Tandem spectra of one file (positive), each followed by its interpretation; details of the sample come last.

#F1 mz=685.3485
685.3507:100[precursor] 135.0806:91[C9H11O+] 384.1821:20 173.0964:14[C12H13O+] 184.0736:14[C9H12O4+•] 156.0653:9[C7H10NO3+] 107.0492:9[C7H7O+] 161.0963:9[C11H13O+] 104.1067:7[C5H14NO+] 353.2299:5 290.1364:4 234.1137:4 147.0796:4[C10H11O+] 130.0504:4[C5H8NO3+] 100.1297:4 249.0868:4[C12H13N2O4+] 201.9284:4 473.3375:4 133.0646:4
Annotation: Likely formula C40H48N2O8 ([M+H]+, ion C40H49N2O8+). Likely class: Benzene and substituted derivatives. It comes off at 8.1 min.
Ranked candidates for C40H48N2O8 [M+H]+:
22% CC(C)(c1ccc(O)cc1)c1ccc(OCC(O)CNC(=O)CCC(=O)NCC(O)COc2ccc(C(C)(C)c3ccc(O)cc3)cc2)cc1 (in silico)
78% something else

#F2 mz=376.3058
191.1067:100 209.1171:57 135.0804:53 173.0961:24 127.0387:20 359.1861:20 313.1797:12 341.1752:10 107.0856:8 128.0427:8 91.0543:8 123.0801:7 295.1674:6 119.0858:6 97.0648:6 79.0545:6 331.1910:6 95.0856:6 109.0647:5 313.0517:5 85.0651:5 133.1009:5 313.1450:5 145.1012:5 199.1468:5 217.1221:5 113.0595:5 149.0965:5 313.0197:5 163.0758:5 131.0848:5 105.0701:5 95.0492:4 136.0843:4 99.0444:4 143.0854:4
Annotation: Ranked ion formulas (unconfirmed): C20H42NO5+, score 0.35. Low-mass fragments fit 135.0804 C9H11O+, 133.1009 C10H13+, 127.0387 C6H7O3+, 123.0801 C8H11O+, 119.0858 C9H11+, 109.0647 C7H9O+, 107.0856 C8H11+, 97.0648 C6H9O+, 95.0856 C7H11+, 91.0543 C7H7+, 85.0651 C5H9O+, 79.0545 C6H7+. It comes off at 8.1 min.

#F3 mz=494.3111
223.1329:100[C13H19O3+] 135.0805:42[C9H11O+] 179.1065:42[C11H15O2+] 267.1590:29[C15H23O4+] 494.3138:25[precursor] 79.0545:19[C6H7+] 95.0492:12[C6H7O+] 95.0857:12[C7H11+] 93.0700:11[C7H9+] 133.1013:11[C10H13+] 81.0703:11[C6H9+] 105.0701:11[C8H9+] 107.0857:10[C8H11+] 121.0648:10[C8H9O+] 159.1169:9[C12H15+] 109.0647:9[C7H9O+] 151.0755:8[C9H11O2+] 91.0545:8[C7H7+] 147.0811:8[C10H11O+] 133.0860:8 121.1012:8[C9H13+] 161.0965:8[C11H13O+] 119.0858:7[C9H11+] 184.0741:7 175.1118:7[C12H15O+] 173.0953:7[C12H13O+] 123.0800:6[C8H11O+] 189.1278:6[C13H17O+] 137.0608:6[C8H9O2+] 459.2404:6 311.1288:6 177.0896:6 83.0491:6[C5H7O+] 109.1013:6[C8H13+] 149.0959:5[C10H13O+] 189.0918:5[C12H13O2+]
Annotation: Best ion formula, uncertain: C27H44NO7+. It comes off at 8.2 min.

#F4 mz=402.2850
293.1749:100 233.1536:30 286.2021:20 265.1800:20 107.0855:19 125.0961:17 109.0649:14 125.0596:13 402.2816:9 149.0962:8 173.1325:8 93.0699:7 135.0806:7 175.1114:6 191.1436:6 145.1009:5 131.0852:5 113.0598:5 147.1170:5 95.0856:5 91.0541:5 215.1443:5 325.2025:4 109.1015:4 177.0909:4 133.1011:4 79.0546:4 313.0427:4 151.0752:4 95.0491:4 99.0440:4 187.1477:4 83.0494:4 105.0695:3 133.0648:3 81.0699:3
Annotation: Best ion formula, uncertain: C21H40NO6+. Another ion of the same compound would help confirm this. Some main peaks are unassigned, so the spectrum may be mixed. It comes off at 9.1 min.

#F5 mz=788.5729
115.0755:100[C6H11O2+] 97.0649:26[C6H9O+] 184.0734:23[C9H12O4+•] 117.0911:16[C6H13O2+] 175.1329:7[C9H19O3+] 86.0966:4
Annotation: Best ion formula, uncertain: C39H82NO14+. It comes off at 10.2 min.
Ranked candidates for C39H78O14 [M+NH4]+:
16% CC(O)COC(C)COC(C)COC(C)COC(C)COC(C)COC(C)COC(C)COC(C)COC(C)COC(C)COC(C)COCC1CO1 (in silico)
84% something else

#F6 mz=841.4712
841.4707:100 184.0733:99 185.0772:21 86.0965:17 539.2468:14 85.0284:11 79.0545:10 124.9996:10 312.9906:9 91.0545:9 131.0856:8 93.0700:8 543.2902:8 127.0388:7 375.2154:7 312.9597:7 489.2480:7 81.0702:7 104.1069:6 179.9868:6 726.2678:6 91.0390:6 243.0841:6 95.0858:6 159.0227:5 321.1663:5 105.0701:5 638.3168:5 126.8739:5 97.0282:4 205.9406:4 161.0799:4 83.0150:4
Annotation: Low-mass fragments fit 131.0856 C10H11+, 127.0388 C6H7O3+, 105.0701 C8H9+, 104.1069 C5H14NO+, 95.0858 C7H11+, 93.0700 C7H9+, 91.0545 C7H7+, 91.0390 C3H7O3+, 86.0965 C5H12N+, 85.0284 C4H5O2+, 81.0702 C6H9+, 79.0545 C6H7+. It comes off at 10.3 min.

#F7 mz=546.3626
144.0657:100[C6H10NO3+] 190.0711:80[C7H12NO5+] 546.3638:74[precursor] 130.0500:62[C5H8NO3+] 134.0813:59[C5H12NO3+] 116.0706:23[C5H10NO2+] 89.0598:13[C4H9O2+] 133.0861:8[C6H13O3+] 102.0552:7[C4H8NO2+] 98.0599:7[C5H8NO+] 121.0648:6[C8H9O+] 121.1014:6[C9H13+] 528.3563:6 93.0701:6[C7H9+] 282.1167:5 162.0764:5[C6H12NO4+] 81.0701:5[C6H9+] 97.1012:4[C7H13+] 87.0441:4[C4H7O2+] 165.0914:4[C10H13O2+] 95.0855:4[C7H11+] 149.0963:4 95.0492:4 79.0544:4 107.0854:4 85.1012:3 147.0803:3 184.0730:3 109.0649:3 133.1011:3
Annotation: Best ion formula, uncertain: C28H52NO9+. It comes off at 10.3 min.

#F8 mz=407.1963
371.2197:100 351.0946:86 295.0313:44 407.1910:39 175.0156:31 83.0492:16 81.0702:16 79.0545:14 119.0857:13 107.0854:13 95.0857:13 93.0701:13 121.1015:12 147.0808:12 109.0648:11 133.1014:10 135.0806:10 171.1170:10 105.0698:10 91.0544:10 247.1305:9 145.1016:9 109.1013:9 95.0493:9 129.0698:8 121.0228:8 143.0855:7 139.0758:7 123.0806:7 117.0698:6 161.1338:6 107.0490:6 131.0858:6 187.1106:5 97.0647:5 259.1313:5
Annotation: Losses from the precursor: HCl to 371.2197. Low-mass fragments fit 171.1170 C13H15+, 145.1016 C11H13+, 143.0855 C11H11+, 139.0758 C8H11O2+, 135.0806 C9H11O+, 133.1014 C10H13+, 131.0858 C10H11+, 129.0698 C10H9+, 123.0806 C8H11O+, 121.1015 C9H13+, 119.0857 C9H11+, 117.0698 C9H9+, 109.1013 C8H13+, 109.0648 C7H9O+, 107.0854 C8H11+, 107.0490 C7H7O+, 105.0698 C8H9+, 97.0647 C6H9O+, 95.0857 C7H11+, 95.0493 C6H7O+, 93.0701 C7H9+, 91.0544 C7H7+, 83.0492 C5H7O+, 81.0702 C6H9+, 79.0545 C6H7+. It comes off at 10.3 min.

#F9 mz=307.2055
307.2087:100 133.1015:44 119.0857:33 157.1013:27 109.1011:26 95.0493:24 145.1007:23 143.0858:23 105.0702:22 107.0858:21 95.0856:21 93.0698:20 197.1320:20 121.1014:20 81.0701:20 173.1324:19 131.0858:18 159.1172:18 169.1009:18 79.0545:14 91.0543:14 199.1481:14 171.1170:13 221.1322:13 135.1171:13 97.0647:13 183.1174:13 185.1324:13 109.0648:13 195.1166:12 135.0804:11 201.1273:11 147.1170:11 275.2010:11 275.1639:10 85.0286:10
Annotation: Ranked ion formulas (unconfirmed): C22H27O+, score 0.81. Under C22H27O+: assigned ions: 221.1322 C17H17+, 201.1273 C14H17O+, 199.1481 C15H19+, 197.1320 C15H17+, 195.1166 C15H15+, 185.1324 C14H17+, 183.1174 C14H15+, 173.1324 C13H17+, 171.1170 C13H15+, 169.1009 C13H13+, 159.1172 C12H15+, 157.1013 C12H13+, 147.1170 C11H15+, 145.1007 C11H13+, 143.0858 C11H11+, 135.1171 C10H15+, 135.0804 C9H11O+, 133.1015 C10H13+, 131.0858 C10H11+, 121.1014 C9H13+, 119.0857 C9H11+, 109.1011 C8H13+, 109.0648 C7H9O+, 107.0858 C8H11+, 105.0702 C8H9+, 97.0647 C6H9O+, 95.0856 C7H11+, 95.0493 C6H7O+, 93.0698 C7H9+, 91.0543 C7H7+, 81.0701 C6H9+, 79.0545 C6H7+. It comes off at 10.4 min.

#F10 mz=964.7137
117.0911:100[C6H13O2+] 175.1330:36[C9H19O3+] 115.0753:22[C6H11O2+] 233.1751:15[C12H25O4+] 99.0808:7[C6H11O+] 97.0648:6[C6H9O+] 87.0443:5[C4H7O2+] 101.0960:4[C6H13O+] 291.2171:3
Annotation: [M+NH4]+ of C48H98O17, probably CC(O)COC(C)COC(C)COC(C)COC(C)COC(C)COC(C)COC(C)COC(C)COC(C)COC(C)COC(C)COC(C)COC(C)COC(C)COC(C)CO. Likely class: Organooxygen compounds. It comes off at 10.6 min.
Ranked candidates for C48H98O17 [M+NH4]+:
75% CC(O)COC(C)COC(C)COC(C)COC(C)COC(C)COC(C)COC(C)COC(C)COC(C)COC(C)COC(C)COC(C)COC(C)COC(C)COC(C)CO
25% something else

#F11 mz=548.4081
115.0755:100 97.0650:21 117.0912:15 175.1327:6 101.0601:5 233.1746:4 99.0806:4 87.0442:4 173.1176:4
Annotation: Ranked ion formulas (unconfirmed): C29H59NO6P+, score 0.49. Low-mass fragments fit 117.0912 C6H13O2+, 115.0755 C6H11O2+, 97.0650 C6H9O+. It comes off at 10.9 min.

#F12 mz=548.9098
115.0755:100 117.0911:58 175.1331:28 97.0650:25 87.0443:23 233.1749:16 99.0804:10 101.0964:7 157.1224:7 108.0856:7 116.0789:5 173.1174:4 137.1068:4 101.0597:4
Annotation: Low-mass fragments fit 157.1224 C9H17O2+, 117.0911 C6H13O2+, 115.0755 C6H11O2+, 101.0964 C6H13O+, 99.0804 C6H11O+, 97.0650 C6H9O+, 87.0443 C4H7O2+. It comes off at 10.9 min.

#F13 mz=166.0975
124.0871:100[C6H10N3+ loss of C2H2O] 125.0823:41 166.0976:23[precursor] 125.0714:7[C6H9N2O+ loss of C2H3N] 149.0824:7
Annotation: Likely formula C8H11N3O ([M+H]+, ion C8H12N3O+). It comes off at 12.0 min.
Ranked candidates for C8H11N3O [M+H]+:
9% N-(2,5-dimethylpyrimidin-4-yl)acetamide, CC(=O)Nc1nc(C)ncc1C (in silico)
4% CC(=O)Nc1cnc(C)nc1C (in silico)
4% CC(=O)Nc1nc(C)cnc1C (in silico)
83% something else

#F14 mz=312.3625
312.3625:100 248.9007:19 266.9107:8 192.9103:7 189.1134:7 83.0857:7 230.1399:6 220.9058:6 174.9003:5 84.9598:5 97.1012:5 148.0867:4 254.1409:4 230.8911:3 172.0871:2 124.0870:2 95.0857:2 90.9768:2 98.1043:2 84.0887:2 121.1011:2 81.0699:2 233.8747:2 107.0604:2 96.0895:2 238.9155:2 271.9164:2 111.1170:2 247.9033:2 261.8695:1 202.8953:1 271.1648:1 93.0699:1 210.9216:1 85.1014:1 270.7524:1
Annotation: Low-mass fragments fit 111.1170 C8H15+, 107.0604 C6H7N2+, 97.1012 C7H13+, 95.0857 C7H11+, 93.0699 C7H9+, 85.1014 C6H13+, 83.0857 C6H11+, 81.0699 C6H9+. It comes off at 13.0 min.

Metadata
Source given for the study: Ocean Environmental Samples
MS platform: Q Exactive
Sample metadata: method: Q Exactive
Project: 220420 EcoHABMBARI0421 EnvMetabOrbi
Repository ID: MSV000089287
